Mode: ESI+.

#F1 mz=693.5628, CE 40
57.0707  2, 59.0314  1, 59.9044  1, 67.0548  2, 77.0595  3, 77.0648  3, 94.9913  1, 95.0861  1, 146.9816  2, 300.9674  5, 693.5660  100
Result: By mass alone: 95.0861 C7H11+, 77.0595 C3H9O2+, 67.0548 C5H7+, 57.0707 C4H9+. Formula: undetermined. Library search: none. Observed at 11.4 min.

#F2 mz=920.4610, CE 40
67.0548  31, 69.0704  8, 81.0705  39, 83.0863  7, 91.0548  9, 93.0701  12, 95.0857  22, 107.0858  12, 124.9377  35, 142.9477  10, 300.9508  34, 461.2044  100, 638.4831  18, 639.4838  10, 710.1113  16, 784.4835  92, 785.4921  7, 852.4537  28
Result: By mass alone: 107.0858 C8H11+, 95.0857 C7H11+, 93.0701 C7H9+, 91.0548 C7H7+, 83.0863 C6H11+, 81.0705 C6H9+, 69.0704 C5H9+, 67.0548 C5H7+. Formula: undetermined. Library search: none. The spectrum may be mixed. Observed at 11.4 min.

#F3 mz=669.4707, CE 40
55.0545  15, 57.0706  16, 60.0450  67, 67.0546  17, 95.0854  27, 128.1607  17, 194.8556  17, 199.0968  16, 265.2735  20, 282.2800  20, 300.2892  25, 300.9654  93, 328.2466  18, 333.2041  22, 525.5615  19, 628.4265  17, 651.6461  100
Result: By mass alone: 95.0854 C7H11+, 67.0546 C5H7+, 60.0450 C2H6NO+, 57.0706 C4H9+, 55.0545 C4H7+. Formula: undetermined. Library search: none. The spectrum may be mixed. Observed at 11.4 min.

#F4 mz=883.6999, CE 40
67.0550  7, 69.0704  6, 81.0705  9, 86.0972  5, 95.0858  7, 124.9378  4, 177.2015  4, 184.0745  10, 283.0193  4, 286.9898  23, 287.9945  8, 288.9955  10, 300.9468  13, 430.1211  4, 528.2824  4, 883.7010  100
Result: By mass alone: 95.0858 C7H11+, 86.0972 C5H12N+, 81.0705 C6H9+, 69.0704 C5H9+, 67.0550 C5H7+. Formula: undetermined. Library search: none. Observed at 11.4 min.

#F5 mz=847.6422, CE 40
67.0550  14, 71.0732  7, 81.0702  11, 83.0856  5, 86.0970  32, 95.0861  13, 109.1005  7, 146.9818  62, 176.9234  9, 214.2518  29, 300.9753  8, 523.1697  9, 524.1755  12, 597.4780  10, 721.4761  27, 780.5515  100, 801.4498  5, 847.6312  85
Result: By mass alone: 95.0861 C7H11+, 86.0970 C5H12N+, 81.0702 C6H9+, 67.0550 C5H7+. Commonly read as 86.0970 (leucine or isoleucine immonium), though other structures fit. Formula: undetermined. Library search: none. Observed at 11.4 min.

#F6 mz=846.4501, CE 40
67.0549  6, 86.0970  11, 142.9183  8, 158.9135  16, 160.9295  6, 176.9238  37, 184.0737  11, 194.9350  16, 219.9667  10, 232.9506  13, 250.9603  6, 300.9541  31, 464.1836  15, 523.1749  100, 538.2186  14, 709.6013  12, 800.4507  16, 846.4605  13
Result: By mass alone: 86.0970 C5H12N+, 67.0549 C5H7+. Formula: undetermined. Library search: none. Observed at 11.5 min.

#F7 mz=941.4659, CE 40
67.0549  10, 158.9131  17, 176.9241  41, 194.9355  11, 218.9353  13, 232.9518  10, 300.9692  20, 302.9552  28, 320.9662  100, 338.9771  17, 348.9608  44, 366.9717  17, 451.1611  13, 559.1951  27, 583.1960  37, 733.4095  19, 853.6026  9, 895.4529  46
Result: By mass alone: 67.0549 C5H7+. Formula: undetermined. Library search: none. Observed at 11.5 min.

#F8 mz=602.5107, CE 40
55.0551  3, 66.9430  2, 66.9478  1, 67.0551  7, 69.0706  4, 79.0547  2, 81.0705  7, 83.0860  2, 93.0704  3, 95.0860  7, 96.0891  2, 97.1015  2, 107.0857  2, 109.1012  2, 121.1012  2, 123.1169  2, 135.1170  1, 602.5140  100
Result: By mass alone: 135.1170 C10H15+, 123.1169 C9H15+, 121.1012 C9H13+, 109.1012 C8H13+, 107.0857 C8H11+, 97.1015 C7H13+, 95.0860 C7H11+, 93.0704 C7H9+, 83.0860 C6H11+, 81.0705 C6H9+, 79.0547 C6H7+, 69.0706 C5H9+, 67.0551 C5H7+, 55.0551 C4H7+. Formula candidates: C33H68N3O6+ 0.09. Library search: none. Observed at 11.5 min.

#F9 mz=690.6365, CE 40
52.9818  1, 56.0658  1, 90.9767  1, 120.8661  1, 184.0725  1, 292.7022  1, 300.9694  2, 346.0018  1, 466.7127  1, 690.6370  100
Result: Reads as inorganic or metal-containing ion. (p = 0.65). Observed at 11.5 min.

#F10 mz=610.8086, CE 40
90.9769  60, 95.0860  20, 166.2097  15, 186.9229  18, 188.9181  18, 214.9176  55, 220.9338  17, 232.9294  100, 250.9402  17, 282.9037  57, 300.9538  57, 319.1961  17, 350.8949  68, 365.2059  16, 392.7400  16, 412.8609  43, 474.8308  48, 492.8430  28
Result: Reads as inorganic or metal-containing ion. (p = 0.65). Observed at 11.5 min.

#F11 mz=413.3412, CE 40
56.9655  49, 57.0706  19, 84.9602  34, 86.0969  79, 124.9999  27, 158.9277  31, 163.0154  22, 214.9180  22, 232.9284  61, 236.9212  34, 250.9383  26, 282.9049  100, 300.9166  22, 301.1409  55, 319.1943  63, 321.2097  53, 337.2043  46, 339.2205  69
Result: By mass alone: 86.0969 C5H12N+, 57.0706 C4H9+. Commonly read as 86.0969 (leucine or isoleucine immonium), though other structures fit. Formula: undetermined. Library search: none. The spectrum may be mixed. Observed at 11.6 min.

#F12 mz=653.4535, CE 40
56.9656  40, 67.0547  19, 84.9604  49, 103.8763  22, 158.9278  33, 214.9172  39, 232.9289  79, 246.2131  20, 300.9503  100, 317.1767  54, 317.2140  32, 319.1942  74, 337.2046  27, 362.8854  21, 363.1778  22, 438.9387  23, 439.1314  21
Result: Tentative composition C39H66KO5+. This ion alone may not settle the call. Observed at 11.7 min.

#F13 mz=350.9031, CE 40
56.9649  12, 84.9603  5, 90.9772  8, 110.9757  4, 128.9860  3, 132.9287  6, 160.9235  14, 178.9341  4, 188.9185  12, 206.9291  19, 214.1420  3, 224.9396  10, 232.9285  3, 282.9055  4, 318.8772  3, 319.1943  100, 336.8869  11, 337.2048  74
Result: Reads as inorganic or metal-containing ion. (p = 0.80) The spectrum may be mixed. Observed at 11.7 min.

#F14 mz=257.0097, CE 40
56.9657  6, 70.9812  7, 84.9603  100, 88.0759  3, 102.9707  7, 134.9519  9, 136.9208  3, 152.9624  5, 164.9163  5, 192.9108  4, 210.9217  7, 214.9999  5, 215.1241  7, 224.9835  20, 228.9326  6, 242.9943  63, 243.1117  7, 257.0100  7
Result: Reads as inorganic or metal-containing ion. (p = 0.65). Observed at 11.7 min.

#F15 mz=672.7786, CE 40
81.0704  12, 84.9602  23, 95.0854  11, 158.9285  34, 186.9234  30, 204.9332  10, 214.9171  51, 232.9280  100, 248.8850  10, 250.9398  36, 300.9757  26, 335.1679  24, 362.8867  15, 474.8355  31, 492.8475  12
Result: Reads as inorganic or metal-containing ion. (p = 0.65) The spectrum may be mixed. Observed at 11.7 min.

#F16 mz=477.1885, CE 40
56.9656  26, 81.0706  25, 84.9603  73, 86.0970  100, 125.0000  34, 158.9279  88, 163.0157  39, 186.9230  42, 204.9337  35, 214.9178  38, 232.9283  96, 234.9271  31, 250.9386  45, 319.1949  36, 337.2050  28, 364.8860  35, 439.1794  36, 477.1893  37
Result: By mass alone: 86.0970 C5H12N+, 81.0706 C6H9+. Commonly read as 86.0970 (leucine or isoleucine immonium), though other structures fit. Formula: undetermined. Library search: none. The spectrum may be mixed. Observed at 11.7 min.

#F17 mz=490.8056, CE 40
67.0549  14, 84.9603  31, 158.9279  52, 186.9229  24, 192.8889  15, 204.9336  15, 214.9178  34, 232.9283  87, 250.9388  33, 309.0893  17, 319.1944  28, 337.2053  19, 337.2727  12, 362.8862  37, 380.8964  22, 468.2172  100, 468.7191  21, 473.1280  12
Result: Reads as inorganic or metal-containing ion. (p = 0.80) The spectrum may be mixed. Observed at 11.9 min.

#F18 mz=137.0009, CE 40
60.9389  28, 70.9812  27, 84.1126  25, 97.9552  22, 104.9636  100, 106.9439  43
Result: Reads as inorganic or metal-containing ion. (p = 0.65) The spectrum may be mixed. Observed at 11.9 min.

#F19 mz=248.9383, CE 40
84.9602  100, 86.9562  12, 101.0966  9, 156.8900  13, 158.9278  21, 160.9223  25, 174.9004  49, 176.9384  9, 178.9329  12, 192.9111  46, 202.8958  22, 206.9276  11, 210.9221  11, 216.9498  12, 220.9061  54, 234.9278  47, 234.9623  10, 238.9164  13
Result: Reads as inorganic or metal-containing ion. (p = 0.80) The spectrum may be mixed. Observed at 11.9 min.

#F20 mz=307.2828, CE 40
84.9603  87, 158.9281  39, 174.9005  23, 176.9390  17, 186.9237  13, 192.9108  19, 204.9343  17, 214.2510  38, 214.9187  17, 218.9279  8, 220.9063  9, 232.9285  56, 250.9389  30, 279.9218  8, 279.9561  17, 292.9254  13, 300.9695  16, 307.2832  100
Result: Formula: undetermined. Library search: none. The spectrum may be mixed. Observed at 11.9 min.

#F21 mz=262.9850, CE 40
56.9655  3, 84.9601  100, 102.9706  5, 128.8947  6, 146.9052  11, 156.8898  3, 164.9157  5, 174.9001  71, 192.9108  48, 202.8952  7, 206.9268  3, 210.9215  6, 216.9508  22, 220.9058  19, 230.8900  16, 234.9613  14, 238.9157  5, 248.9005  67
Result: Reads as inorganic or metal-containing ion. (p = 0.65) The spectrum may be mixed. Observed at 12.0 min.

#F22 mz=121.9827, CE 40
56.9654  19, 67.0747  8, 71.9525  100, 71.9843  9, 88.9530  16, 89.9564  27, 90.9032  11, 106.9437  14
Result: Reads as inorganic or metal-containing ion. (p = 0.65) The spectrum may be mixed. Observed at 12.0 min.

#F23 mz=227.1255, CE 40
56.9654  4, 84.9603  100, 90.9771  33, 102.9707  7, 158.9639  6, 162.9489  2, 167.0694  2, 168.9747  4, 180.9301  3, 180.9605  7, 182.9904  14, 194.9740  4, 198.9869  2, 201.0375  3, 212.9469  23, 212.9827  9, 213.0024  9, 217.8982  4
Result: Tentative composition C10H20NaO4+. The call may need more than this one scan. Some main peaks are unassigned, so the spectrum may be mixed. The spectrum may be mixed. Observed at 12.0 min.

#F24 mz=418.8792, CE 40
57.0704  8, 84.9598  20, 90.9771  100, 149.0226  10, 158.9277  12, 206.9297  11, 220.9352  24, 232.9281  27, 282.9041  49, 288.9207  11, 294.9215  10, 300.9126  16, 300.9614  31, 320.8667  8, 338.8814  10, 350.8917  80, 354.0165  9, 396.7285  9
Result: Reads as inorganic or metal-containing ion. (p = 0.80). Observed at 12.0 min.

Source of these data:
Organism or sample type: Triticum aestivum
Instrument: Thermo Q Exactive HF-X Orbitrap
Strain: Zhoumai 22
Method: positive polarity, C18
Extract: 80% methanol
Material: grain
Run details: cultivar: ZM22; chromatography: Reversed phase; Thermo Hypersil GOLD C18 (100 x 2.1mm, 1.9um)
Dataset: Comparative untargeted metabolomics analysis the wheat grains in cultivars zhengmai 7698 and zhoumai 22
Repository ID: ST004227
